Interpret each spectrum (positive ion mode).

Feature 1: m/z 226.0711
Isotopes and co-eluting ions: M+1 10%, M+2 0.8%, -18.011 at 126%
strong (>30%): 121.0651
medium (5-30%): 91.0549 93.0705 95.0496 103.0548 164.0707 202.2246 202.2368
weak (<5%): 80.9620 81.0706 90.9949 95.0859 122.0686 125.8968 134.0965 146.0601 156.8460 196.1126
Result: C10H12NO5+; most likely C10H11NO5 as [M+H]+. No structure assigned. (p = 0.73). RT 772 s. Collision energy 55.
Possible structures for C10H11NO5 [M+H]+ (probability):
- carboxy-[2-(4-hydroxyphenyl)ethyl]carbamic acid, O=C(O)N(CCc1ccc(O)cc1)C(=O)O (13%)
- none of these (87%)
Peak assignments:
- 91.0549 C7H7+
- 93.0705 C7H9+
- 95.0496 C6H7O+
- 103.0548 C8H7+
- 121.0651 C8H9O+
- 164.0707 C9H10NO2+

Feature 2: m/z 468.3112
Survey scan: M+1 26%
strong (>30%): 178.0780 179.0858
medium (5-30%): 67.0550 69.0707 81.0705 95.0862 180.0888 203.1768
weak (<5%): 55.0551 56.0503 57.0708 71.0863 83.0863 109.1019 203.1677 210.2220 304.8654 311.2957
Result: Tentative composition C29H42NO4+. (p = 0.67). RT 773 s. Collision energy 55.
Peak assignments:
- 67.0550 C5H7+
- 69.0707 C5H9+
- 81.0705 C6H9+
- 95.0862 C7H11+
- 178.0780 C14H10+•
- 179.0858 C14H11+

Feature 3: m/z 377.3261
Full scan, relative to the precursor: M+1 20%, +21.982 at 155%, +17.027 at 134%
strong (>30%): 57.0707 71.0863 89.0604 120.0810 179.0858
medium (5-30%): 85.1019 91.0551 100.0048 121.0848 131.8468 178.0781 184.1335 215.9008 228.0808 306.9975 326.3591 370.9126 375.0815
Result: By mass alone: 120.0810 C8H10N+, 89.0604 C4H9O2+, 85.1019 C6H13+, 71.0863 C5H11+. Often a marker: 120.0810 (phenylalanine immonium), 89.0604 (polyethylene glycol unit); isomers are possible. No confident formula. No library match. RT 774 s. Collision energy 55.

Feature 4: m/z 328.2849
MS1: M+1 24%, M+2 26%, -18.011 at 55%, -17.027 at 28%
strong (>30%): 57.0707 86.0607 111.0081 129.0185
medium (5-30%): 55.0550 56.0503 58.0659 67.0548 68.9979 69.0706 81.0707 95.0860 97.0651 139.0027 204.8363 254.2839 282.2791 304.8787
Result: C19H38NO3+; most likely C19H37NO3 as [M+H]+. No structure assigned. RT 774 s. Collision energy 55.

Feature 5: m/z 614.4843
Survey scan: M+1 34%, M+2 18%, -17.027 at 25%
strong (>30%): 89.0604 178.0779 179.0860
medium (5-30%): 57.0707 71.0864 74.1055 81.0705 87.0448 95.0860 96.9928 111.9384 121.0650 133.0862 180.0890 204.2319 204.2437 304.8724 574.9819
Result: Tentative composition C31H68NO10+. (p = 0.52). RT 775 s. Collision energy 55.
Possible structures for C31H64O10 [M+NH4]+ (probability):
- CCCCCCCCCCCCCOCCOCCOCCOCCOCCOCCOCCOCCOCCO (13%)
- none of these (87%)
Peak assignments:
- 57.0707 C4H9+
- 71.0864 C5H11+
- 81.0705 C6H9+
- 87.0448 C4H7O2+
- 89.0604 C4H9O2+
- 95.0860 C7H11+
- 96.9928 C4HO3+
- 121.0650 C8H9O+
- 133.0862 C6H13O3+
- 178.0779 C14H10+•
- 179.0860 C14H11+

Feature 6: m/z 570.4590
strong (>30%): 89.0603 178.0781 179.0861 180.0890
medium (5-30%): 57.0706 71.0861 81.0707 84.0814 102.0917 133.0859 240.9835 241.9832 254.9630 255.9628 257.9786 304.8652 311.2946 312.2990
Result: Tentative composition C29H64NO9+. This spectrum alone may not be enough to confirm it. (p = 0.66) The spectrum may be mixed. RT 777 s. Collision energy 55.
Possible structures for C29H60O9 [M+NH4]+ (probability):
- CCCCCCCCCCCCCOCCOCCOCCOCCOCCOCCOCCOCCO (14%)
- none of these (86%)
Peak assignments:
- 57.0706 C4H9+
- 71.0861 C5H11+
- 81.0707 C6H9+
- 89.0603 C4H9O2+
- 133.0859 C6H13O3+
- 179.0861 C14H11+

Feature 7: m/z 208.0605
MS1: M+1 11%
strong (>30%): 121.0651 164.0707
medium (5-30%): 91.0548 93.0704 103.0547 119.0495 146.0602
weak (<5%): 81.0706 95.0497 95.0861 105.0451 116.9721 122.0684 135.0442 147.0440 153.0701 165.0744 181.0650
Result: C10H10NO4+; most likely C10H9NO4 as [M+H]+. No structure assigned. (p = 0.86). RT 778 s. Collision energy 55.
Peak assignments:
- 91.0548 C7H7+
- 93.0704 C7H9+
- 103.0547 C8H7+
- 119.0495 C8H7O+
- 121.0651 C8H9O+
- 135.0442 C8H7O2+
- 146.0602 C9H8NO+
- 164.0707 C9H10NO2+

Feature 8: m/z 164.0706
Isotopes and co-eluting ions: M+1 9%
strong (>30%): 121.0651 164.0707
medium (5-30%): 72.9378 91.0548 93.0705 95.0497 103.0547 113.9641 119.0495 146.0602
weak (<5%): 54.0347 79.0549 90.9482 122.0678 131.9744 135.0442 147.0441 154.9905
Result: C9H10NO2+; most likely C9H9NO2 as [M+H]+. No structure assigned. (p = 0.79). RT 778 s. Collision energy 55.
Peak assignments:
- 91.0548 C7H7+
- 93.0705 C7H9+
- 95.0497 C6H7O+
- 103.0547 C8H7+
- 119.0495 C8H7O+
- 121.0651 C8H9O+
- 135.0442 C8H7O2+
- 146.0602 C9H8NO+
- 164.0707 C9H10NO2+ precursor

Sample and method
Species: Bacteroides fragilis
Instrument: Thermo Q-Exactive HF
Preparation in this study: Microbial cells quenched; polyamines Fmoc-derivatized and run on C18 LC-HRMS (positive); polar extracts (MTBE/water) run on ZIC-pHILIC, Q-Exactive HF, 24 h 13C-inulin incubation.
Time: 24 h
Material: microbial cells
Method: Fmoc-derivatization-LC-HRMS
Strain: ATCC 25285
Treatment: 13C-labelled inulin tracer
Title: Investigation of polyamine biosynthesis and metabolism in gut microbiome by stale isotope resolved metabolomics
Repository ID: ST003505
